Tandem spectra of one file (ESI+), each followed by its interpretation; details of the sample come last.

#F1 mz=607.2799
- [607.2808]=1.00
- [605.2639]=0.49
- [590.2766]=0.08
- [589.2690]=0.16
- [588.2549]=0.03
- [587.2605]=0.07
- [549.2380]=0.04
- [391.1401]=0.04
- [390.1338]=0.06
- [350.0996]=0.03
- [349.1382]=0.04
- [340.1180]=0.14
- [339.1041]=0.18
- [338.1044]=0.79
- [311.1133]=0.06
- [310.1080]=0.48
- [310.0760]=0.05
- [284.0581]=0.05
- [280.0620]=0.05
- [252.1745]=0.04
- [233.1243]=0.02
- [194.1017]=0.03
Best ion formula, uncertain: C37H39N2O6+. tR 587 s.
Peak formulas, by exact mass: 607.2808 C37H39N2O6+ (precursor); 589.2690 C37H37N2O5+ loss of H2O; 549.2380 C34H33N2O5+ loss of C3H6O; 390.1338 C23H20NO5+; 340.1180 C19H18NO5+; 339.1041 C23H15O3+; 338.1044 C19H16NO5+; 310.1080 C18H16NO4+; 284.0581 C15H10NO5+; 280.0620 C16H10NO4+; 252.1745 C18H22N+

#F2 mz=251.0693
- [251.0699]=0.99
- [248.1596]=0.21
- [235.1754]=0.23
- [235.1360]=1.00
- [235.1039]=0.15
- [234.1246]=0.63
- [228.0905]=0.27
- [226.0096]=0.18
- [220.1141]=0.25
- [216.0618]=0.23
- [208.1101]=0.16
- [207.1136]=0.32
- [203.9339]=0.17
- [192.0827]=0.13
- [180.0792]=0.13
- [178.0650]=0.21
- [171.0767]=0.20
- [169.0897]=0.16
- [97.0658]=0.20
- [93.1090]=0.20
Best ion formula, uncertain: C14H12NaO3+. This ion alone may not settle the call. tR 587 s.

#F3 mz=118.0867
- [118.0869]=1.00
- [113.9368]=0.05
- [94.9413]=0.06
Best ion formula, uncertain: C5H12NO2+. A better scan would help confirm this. tR 588 s.

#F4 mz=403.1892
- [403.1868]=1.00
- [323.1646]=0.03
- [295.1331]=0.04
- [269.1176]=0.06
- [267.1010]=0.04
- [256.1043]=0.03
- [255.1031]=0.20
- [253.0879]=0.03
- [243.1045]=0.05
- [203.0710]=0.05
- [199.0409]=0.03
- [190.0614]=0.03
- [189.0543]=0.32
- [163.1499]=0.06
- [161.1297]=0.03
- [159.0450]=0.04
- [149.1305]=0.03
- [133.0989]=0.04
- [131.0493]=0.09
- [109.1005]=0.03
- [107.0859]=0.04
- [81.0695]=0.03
[M+Na]+ of C24H28O4; a weak lead is Clausarin, C=CC(C)(C)c1cc2c(O)c3c(c(C(C)(C)C=C)c2oc1=O)OC(C)(C)C=C3 or something close to it. This ion alone may not settle the call. tR 590 s.
Peak formulas, by exact mass: 403.1868 C24H28NaO4+ (precursor); 255.1031 C16H15O3+; 253.0879 C16H13O3+; 243.1045 C15H15O3+; 203.0710 C12H11O3+; 199.0409 C12H7O3+; 163.1499 C12H19+; 159.0450 C10H7O2+; 131.0493 C9H7O+; 107.0859 C8H11+; 81.0695 C6H9+

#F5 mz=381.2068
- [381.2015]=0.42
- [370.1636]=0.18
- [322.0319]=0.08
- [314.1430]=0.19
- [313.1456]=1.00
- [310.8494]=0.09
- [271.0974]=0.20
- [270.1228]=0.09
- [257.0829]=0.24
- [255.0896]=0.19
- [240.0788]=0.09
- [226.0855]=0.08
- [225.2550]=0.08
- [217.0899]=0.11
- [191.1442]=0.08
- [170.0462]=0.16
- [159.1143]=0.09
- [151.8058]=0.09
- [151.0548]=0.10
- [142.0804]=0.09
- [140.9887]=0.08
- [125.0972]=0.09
C24H29O4+; most likely C24H28O4 as [M+H]+. No structure assigned. A better scan would help confirm this. tR 595 s.
Peak formulas, by exact mass: 313.1456 C19H21O4+ loss of C5H8; 271.0974 C16H15O4+; 257.0829 C15H13O4+; 191.1442 C13H19O+; 151.0548 C12H7+; 125.0972 C8H13O+

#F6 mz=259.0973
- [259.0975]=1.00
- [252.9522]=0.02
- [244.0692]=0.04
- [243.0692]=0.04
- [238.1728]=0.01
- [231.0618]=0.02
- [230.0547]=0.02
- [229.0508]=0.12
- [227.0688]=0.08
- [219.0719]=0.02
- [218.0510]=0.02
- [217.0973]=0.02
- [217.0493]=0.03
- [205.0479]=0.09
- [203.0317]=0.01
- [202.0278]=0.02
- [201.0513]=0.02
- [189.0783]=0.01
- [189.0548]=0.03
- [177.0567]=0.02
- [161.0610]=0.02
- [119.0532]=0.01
Ion formula C15H15O4+; adduct and structure open. A better scan would help confirm this. tR 598 s.

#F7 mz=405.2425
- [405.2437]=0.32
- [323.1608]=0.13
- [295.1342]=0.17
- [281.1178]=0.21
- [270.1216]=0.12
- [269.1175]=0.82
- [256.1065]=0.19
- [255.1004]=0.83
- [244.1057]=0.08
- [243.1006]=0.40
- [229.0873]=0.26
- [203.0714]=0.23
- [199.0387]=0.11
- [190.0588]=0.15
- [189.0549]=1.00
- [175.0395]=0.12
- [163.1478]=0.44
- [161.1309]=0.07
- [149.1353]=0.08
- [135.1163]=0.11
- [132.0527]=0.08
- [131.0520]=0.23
Tentative formulas, best first: C19H37N2O5S+ (86% of fragment height). tR 598 s.

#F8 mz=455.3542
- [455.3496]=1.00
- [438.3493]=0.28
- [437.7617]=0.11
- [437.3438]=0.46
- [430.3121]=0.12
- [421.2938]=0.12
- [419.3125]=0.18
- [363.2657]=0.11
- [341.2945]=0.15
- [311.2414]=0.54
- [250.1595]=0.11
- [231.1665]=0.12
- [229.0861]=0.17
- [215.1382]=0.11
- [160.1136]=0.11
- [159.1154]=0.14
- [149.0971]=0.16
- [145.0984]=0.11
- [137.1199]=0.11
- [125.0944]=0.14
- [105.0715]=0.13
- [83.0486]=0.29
Best ion formula, uncertain: C30H47O3+. tR 600 s.

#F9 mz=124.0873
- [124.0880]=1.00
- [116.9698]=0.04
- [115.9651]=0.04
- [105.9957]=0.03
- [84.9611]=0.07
Best ion formula, uncertain: C6H10N3+. tR 600 s.

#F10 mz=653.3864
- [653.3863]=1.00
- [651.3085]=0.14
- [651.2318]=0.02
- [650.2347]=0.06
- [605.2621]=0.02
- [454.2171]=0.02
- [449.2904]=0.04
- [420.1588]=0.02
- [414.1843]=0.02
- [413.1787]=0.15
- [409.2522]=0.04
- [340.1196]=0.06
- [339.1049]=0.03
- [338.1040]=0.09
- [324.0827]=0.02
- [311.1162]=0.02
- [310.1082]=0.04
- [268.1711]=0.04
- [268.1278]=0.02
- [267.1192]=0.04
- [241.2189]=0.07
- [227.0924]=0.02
C33H58NaO11+; most likely C33H58O11 as [M+Na]+. No structure assigned. A better scan would help confirm this. tR 602 s.
Peak formulas, by exact mass: 653.3863 C33H58NaO11+ (precursor); 311.1162 C15H19O7+; 241.2189 C15H29O2+; 227.0924 C11H15O5+

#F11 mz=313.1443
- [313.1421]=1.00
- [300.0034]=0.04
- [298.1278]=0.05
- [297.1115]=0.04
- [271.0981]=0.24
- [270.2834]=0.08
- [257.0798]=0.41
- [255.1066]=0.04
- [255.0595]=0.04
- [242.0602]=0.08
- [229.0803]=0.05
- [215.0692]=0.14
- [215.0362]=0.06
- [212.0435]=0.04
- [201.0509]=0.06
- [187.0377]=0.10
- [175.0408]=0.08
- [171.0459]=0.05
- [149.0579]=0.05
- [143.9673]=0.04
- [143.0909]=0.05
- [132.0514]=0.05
C19H21O4+; most likely C19H20O4 as [M+H]+. No structure assigned. tR 603 s.
Peak formulas, by exact mass: 313.1421 C19H21O4+ (precursor); 297.1115 C18H17O4+ loss of CH4; 271.0981 C16H15O4+ loss of C3H6; 257.0798 C15H13O4+ loss of C4H8; 215.0692 C13H11O3+ loss of C6H10O; 215.0362 C12H7O4+ loss of C7H14; 175.0408 C10H7O3+; 171.0459 C11H7O2+

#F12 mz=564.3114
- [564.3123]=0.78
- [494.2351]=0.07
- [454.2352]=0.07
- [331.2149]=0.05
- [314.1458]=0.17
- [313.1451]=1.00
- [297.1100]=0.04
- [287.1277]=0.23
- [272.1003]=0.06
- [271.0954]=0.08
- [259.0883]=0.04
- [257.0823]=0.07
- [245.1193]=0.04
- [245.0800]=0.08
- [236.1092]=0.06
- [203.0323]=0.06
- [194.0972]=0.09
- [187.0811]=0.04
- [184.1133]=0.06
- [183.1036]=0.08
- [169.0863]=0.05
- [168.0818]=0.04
Best ion formula, uncertain: C37H42NO4+. tR 604 s.
Peak formulas, by exact mass: 564.3123 C37H42NO4+ (precursor); 494.2351 C32H32NO4+ loss of C5H10; 313.1451 C19H21O4+; 287.1277 C17H19O4+; 271.0954 C16H15O4+; 257.0823 C15H13O4+; 245.1193 C15H17O3+; 245.0800 C14H13O4+; 236.1092 C16H14NO+; 194.0972 C14H12N+; 184.1133 C13H14N+; 183.1036 C10H15O3+; 169.0863 C9H13O3+; 168.0818 C12H10N+

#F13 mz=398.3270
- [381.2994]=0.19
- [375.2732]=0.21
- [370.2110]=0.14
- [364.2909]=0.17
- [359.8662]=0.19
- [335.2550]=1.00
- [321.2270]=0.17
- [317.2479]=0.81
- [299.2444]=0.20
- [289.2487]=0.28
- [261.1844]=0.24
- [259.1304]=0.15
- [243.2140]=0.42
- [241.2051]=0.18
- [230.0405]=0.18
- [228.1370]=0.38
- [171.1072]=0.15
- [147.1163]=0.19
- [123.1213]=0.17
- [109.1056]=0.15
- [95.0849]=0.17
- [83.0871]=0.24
Best ion formula, uncertain: C23H44NO4+. Some main peaks are unassigned, so the spectrum may be mixed. tR 609 s.

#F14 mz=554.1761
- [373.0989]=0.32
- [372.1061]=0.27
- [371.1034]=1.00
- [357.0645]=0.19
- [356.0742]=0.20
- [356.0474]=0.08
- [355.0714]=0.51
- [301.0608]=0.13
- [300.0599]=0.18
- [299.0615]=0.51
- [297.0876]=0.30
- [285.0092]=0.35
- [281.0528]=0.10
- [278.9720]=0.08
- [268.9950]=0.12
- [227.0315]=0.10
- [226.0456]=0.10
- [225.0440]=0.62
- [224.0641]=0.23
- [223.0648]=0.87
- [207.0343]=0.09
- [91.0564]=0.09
Likely siloxane background ion. tR 612 s.

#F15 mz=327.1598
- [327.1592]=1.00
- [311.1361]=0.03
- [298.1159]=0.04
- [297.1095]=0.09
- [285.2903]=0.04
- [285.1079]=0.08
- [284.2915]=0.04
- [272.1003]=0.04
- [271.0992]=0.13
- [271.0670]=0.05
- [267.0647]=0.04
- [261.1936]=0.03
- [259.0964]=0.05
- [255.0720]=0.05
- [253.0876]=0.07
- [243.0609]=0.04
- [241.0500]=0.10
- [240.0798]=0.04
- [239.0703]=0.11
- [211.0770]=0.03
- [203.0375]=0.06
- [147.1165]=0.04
C20H23O4+; most likely C20H22O4 as [M+H]+. No structure assigned. tR 614 s.

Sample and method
Source: Citrus sinensis
Instrument: maXis 4G
Preparation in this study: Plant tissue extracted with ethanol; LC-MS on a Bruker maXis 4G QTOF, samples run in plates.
Strain: Hamlin
Hlb disease rating: 1
Material: Roots
Genotype: rootstock: Swingle
Project: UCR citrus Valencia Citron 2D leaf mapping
